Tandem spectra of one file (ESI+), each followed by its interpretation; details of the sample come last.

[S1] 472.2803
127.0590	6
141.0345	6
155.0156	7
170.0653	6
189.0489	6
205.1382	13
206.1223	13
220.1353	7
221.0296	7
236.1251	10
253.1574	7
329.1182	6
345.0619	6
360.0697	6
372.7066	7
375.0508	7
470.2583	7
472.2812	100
Tentative composition C26H38N3O5+. This scan alone may not settle the call. tR 2.6 min.

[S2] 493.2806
112.1190	1
119.0541	2
120.0574	2
155.1225	6
214.1944	2
223.0784	1
229.2029	5	C11H25N4O+
251.0754	4
253.0425	2
265.0876	15	C17H13O3+
266.0900	3
271.0439	2
291.0659	1	C18H11O4+
322.1451	3	C20H20NO3+
419.1798	1
464.2561	4	C27H34N3O4+ (loss of CH3N)
476.2596	2
493.2818	100	C28H37N4O4+ precursor
C28H37N4O4+; most likely C28H36N4O4 as [M+H]+. No structure assigned. tR 2.4 min.
Candidates for C28H36N4O4 [M+H]+, with the chance of each: O=C1C2c3cc(ccc3OC2c2ccc(O)cc2)C2CC(O)=NCCCN1CCCCNCCCN2 27%; O=C1CC2NCCCNCCCCN(CCCN1)C(=O)C=Cc1ccc(O)c(c1)Oc1ccc2cc1 15%; O=C1CC2NCCCNCCCCN(CCCN1)C(=O)C1c3c(cccc32)OC1c1ccc(O)cc1 14%; something else 44%

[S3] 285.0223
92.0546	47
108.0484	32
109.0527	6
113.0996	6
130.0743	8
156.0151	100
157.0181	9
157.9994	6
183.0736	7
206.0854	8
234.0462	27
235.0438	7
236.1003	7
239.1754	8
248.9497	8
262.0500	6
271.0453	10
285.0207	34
The ion is C10H10ClN4O2S+. Some main peaks are unassigned, so the spectrum may be mixed. tR 2.5 min.

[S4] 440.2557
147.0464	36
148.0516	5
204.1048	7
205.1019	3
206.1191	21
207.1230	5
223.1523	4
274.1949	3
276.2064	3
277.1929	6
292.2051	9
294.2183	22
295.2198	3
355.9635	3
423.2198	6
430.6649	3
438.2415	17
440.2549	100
C25H34N3O4+; most likely C25H33N3O4 as [M+H]+. No structure assigned. tR 2.7 min.

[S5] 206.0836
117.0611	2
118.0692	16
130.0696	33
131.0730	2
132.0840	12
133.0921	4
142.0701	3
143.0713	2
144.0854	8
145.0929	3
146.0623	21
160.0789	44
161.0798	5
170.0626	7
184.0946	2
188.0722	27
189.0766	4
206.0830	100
Neutral losses: H2O to 188.0722, CH2O2 to 160.0789, C2H4O2 to 146.0623, C2H2O3 to 132.0840. No confident formula. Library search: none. tR 2.5 min.

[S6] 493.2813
112.1173	1
119.0513	2
120.0595	2
129.1418	3
155.1206	6
198.1627	2
214.1926	1
229.2032	5	C11H25N4O+
240.1730	1
251.0723	6
265.0890	17
266.0891	2
322.1456	2	C20H20NO3+
419.1980	2	C25H27N2O4+ (loss of C3H10N2)
450.2360	2	C26H32N3O4+ (loss of C2H5N)
464.2513	3	C27H34N3O4+ (loss of CH3N)
476.2538	3	C28H34N3O4+ (loss of NH3)
493.2817	100	C28H37N4O4+ precursor
[M+H]+ of C28H36N4O4; a weak lead is O=C1CC2NCCCNCCCCN(CCCN1)C(=O)C1c3c(cccc32)OC1c1ccc(O)cc1 or something close to it. tR 2.4 min.
Candidates for C28H36N4O4 [M+H]+, with the chance of each: O=C1C2c3cc(ccc3OC2c2ccc(O)cc2)C2CC(O)=NCCCN1CCCCNCCCN2 27%; O=C1CC2NCCCNCCCCN(CCCN1)C(=O)C=Cc1ccc(O)c(c1)Oc1ccc2cc1 15%; O=C1CC2NCCCNCCCCN(CCCN1)C(=O)C1c3c(cccc32)OC1c1ccc(O)cc1 14%; something else 44%

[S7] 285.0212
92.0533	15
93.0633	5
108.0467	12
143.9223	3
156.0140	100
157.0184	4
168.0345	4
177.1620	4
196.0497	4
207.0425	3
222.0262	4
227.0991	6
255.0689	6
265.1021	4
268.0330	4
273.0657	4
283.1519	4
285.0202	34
The ion is C10H10ClN4O2S+. This scan alone may not settle the call. Some main peaks are unassigned, so the spectrum may be mixed. tR 2.5 min.

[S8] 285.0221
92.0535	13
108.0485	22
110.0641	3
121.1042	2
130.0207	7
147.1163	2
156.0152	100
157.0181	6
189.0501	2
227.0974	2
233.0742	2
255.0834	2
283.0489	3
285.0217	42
The ion is C10H10ClN4O2S+. This scan alone may not settle the call. Some main peaks are unassigned, so the spectrum may be mixed. tR 2.5 min.

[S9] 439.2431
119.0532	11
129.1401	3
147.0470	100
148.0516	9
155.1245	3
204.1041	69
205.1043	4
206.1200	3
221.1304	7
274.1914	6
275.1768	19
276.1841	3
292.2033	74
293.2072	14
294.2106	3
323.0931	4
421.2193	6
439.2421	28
Tentative composition C25H32N3O4+. The selected precursor is its M+1 isotope peak. tR 2.7 min.

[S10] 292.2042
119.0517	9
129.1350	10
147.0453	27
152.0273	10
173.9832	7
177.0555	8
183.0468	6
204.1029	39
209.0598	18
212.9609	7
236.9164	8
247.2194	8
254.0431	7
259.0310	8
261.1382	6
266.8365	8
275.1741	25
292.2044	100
Tentative composition C16H26N3O2+. This scan alone may not settle the call. tR 2.7 min.

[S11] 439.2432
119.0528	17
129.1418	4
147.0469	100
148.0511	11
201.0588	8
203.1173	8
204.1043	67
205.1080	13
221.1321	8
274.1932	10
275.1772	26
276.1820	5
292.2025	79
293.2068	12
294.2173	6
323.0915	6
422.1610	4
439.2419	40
Tentative composition C25H32N3O4+. The selected precursor is its M+1 isotope peak. tR 2.7 min.

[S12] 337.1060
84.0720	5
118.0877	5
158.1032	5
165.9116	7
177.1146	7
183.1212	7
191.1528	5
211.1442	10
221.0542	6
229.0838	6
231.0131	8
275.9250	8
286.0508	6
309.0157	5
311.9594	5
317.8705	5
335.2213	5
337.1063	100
Tentative composition C18H18NaO5+. Another ion of the same compound would help confirm this. tR 2.7 min.

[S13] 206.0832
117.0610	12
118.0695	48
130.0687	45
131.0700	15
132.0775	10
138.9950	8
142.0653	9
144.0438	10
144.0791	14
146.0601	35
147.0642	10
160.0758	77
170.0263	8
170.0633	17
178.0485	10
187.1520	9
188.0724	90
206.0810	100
[M+H]+ of C11H11NO3, probably Indolelactic acid, O=C(O)C(O)Cc1c[nH]c2ccccc12. tR 2.5 min.

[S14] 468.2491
117.0374	7
129.1432	5
145.0325	10
147.0472	11
177.0562	41
178.0590	6
204.1039	12
248.1312	4
251.1414	4
274.1935	6
275.1772	9	C16H23N2O2+
292.2039	27
293.2057	8
304.2112	6
305.1867	4	C17H25N2O3+
322.2129	18	C17H28N3O3+
385.1182	3
468.2500	100	C26H34N3O5+ precursor
C26H34N3O5+; most likely C26H33N3O5 as [M+H]+. No structure assigned. tR 2.8 min.
Candidates for C26H33N3O5 [M+H]+, with the chance of each: COc1cc(C=CC(=O)N(CCCCN)CCCNC(=O)C=Cc2ccc(O)cc2)ccc1O 18%; COc1cc(C=CC(=O)NCCCCNCCCNC(=O)C=Cc2ccc(O)cc2)ccc1O 13%; COc1cc(C=CC(=O)N(CCCN)CCCCNC(=O)C=Cc2ccc(O)cc2)ccc1O 12%; COc1cc(C=CC(=O)NCCCCN(CCCN)C(=O)C=Cc2ccc(O)cc2)ccc1O 12%; something else 45%

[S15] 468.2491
117.0385	4
145.0309	14
147.0483	10
148.0532	4
177.0569	39
178.0602	6
204.1049	29
206.1161	4	C12H16NO2+
221.1376	4
234.1132	5	C13H16NO3+
275.1772	9	C16H23N2O2+
292.2039	22
294.2203	6	C21H28N+
305.1838	4	C17H25N2O3+
322.2121	11	C17H28N3O3+
324.2339	8	C22H30NO+
441.1454	4
468.2488	100	C26H34N3O5+ precursor
C26H34N3O5+; most likely C26H33N3O5 as [M+H]+. No structure assigned. tR 2.7 min.
Candidates for C26H33N3O5 [M+H]+, with the chance of each: COc1cc(C=CC(=O)NCCCCNCCCNC(=O)C=Cc2ccc(O)cc2)ccc1O 20%; COc1cc(C=CC(=O)N(CCCN)CCCCNC(=O)C=Cc2ccc(O)cc2)ccc1O 6%; COc1cc(C=CC(=O)N(CCCCN)CCCNC(=O)C=Cc2ccc(O)cc2)ccc1O 6%; COc1cc(C=CC(=O)NCCCNCCCCNC(=O)C=Cc2ccc(O)cc2)ccc1O 5%; COc1cc(C=CC(=O)NCCCCNCCCNC(=O)C=Cc2cccc(O)c2)ccc1O (in silico) 4%; something else 59%

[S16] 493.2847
119.0508	6
120.0593	9
129.1387	6	C7H17N2+
155.1222	12
191.0784	5	C5H11N4O4+
209.8271	6
214.1912	7	C11H24N3O+
225.0957	6
229.2036	21
248.0824	6	C15H10N3O+
251.0664	10
253.0432	5
265.0870	40	C17H13O3+
266.0893	17
271.0507	15
464.2536	9	C27H34N3O4+ (loss of CH3N)
476.2549	5	C28H34N3O4+ (loss of NH3)
493.2822	100	C28H37N4O4+ precursor
Tentative composition C28H37N4O4+. This scan alone may not settle the call. tR 2.4 min.
Candidates for C28H36N4O4 [M+H]+, with the chance of each: O=C1C2c3cc(ccc3OC2c2ccc(O)cc2)C2CC(O)=NCCCN1CCCCNCCCN2 19%; O=C1CC2NCCCNCCCCN(CCCN1)C(=O)C1c3c(cccc32)OC1c1ccc(O)cc1 6%; O=C1CC2NCCCNCCCCN(CCCN1)C(=O)C=Cc1ccc(O)c(c1)Oc1ccc2cc1 3%; something else 72%

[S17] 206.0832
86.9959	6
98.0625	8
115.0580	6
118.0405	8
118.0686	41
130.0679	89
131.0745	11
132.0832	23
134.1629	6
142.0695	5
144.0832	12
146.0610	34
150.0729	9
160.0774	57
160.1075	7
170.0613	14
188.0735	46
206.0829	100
Tentative composition C11H12NO3+. This scan alone may not settle the call. tR 2.6 min.

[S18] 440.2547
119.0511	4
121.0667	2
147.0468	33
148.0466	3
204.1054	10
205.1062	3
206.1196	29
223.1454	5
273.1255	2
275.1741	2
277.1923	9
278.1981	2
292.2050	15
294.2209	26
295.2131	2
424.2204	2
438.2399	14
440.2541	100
C25H34N3O4+; most likely C25H33N3O4 as [M+H]+. No structure assigned. tR 2.7 min.

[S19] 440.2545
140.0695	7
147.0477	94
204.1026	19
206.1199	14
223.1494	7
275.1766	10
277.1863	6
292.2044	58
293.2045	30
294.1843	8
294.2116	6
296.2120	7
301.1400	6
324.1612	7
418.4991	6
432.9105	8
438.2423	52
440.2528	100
C25H34N3O4+; most likely C25H33N3O4 as [M+H]+. No structure assigned. tR 2.6 min.

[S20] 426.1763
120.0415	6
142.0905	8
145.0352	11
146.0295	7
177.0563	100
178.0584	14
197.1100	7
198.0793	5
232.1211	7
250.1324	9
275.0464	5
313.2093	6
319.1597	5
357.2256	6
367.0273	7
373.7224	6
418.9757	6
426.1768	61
C20H28NO9+; most likely C20H27NO9 as [M+H]+. No structure assigned. This scan alone may not settle the call. tR 2.4 min.

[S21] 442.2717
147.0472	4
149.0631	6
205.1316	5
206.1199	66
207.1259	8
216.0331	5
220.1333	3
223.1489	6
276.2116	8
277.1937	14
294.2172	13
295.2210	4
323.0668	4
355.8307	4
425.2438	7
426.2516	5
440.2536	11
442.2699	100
C25H36N3O4+; most likely C25H35N3O4 as [M+H]+. No structure assigned. tR 2.6 min.

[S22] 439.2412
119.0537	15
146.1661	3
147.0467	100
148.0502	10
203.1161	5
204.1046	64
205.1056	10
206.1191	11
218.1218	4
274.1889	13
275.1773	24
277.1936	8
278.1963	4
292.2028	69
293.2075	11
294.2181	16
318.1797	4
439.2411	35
Tentative composition C25H32N3O4+. The selected precursor is its M+1 isotope peak. tR 2.7 min.

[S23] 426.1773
137.0632	4
145.0321	15
149.0591	6	C9H9O2+
150.0939	6
177.0582	100
178.0627	12
214.1150	5
225.0037	4	C9H5O7+
232.1224	14
232.9306	6
250.1283	11	C10H20NO6+
251.1297	5
267.0175	5
283.1130	4
336.0507	5
386.9565	4
408.1664	8	C20H26NO8+ (loss of H2O)
426.1767	91	C20H28NO9+ precursor
C20H28NO9+; most likely C20H27NO9 as [M+H]+. No structure assigned. This scan alone may not settle the call. tR 2.4 min.

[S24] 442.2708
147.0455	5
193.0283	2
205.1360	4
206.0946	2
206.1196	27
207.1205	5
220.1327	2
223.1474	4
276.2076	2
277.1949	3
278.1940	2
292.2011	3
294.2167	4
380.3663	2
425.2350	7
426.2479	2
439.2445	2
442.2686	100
Tentative composition C25H36N3O4+. This scan alone may not settle the call. tR 2.6 min.

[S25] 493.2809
120.0599	2
129.1431	2
145.0326	2
155.1203	5
212.1781	2
214.1923	2	C11H24N3O+
219.0821	1	C16H11O+
229.2029	5	C11H25N4O+
237.0918	1	C16H13O2+
240.1732	2	C17H22N+
251.0714	5	C16H11O3+
252.0735	1
265.0860	12	C17H13O3+
266.0907	4
464.2589	3
465.2593	2
476.2557	2	C28H34N3O4+ (loss of NH3)
493.2805	100	C28H37N4O4+ precursor
[M+H]+ of C28H36N4O4; a weak lead is O=C1CC2NCCCNCCCCN(CCCN1)C(=O)C1c3c(cccc32)OC1c1ccc(O)cc1 or something close to it. tR 2.4 min.
Candidates for C28H36N4O4 [M+H]+, with the chance of each: O=C1C2c3cc(ccc3OC2c2ccc(O)cc2)C2CC(O)=NCCCN1CCCCNCCCN2 27%; O=C1CC2NCCCNCCCCN(CCCN1)C(=O)C=Cc1ccc(O)c(c1)Oc1ccc2cc1 15%; O=C1CC2NCCCNCCCCN(CCCN1)C(=O)C1c3c(cccc32)OC1c1ccc(O)cc1 14%; something else 44%

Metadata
Species: Homo sapiens
Instrument: impact
Study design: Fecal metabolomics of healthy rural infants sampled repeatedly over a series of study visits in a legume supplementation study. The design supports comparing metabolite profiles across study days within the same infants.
Clinical group: healthy
Extract: ethanol-water (9:1)
Time: day 12
Material: feces
Method: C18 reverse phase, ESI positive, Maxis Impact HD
Project: Malawi Legume Study
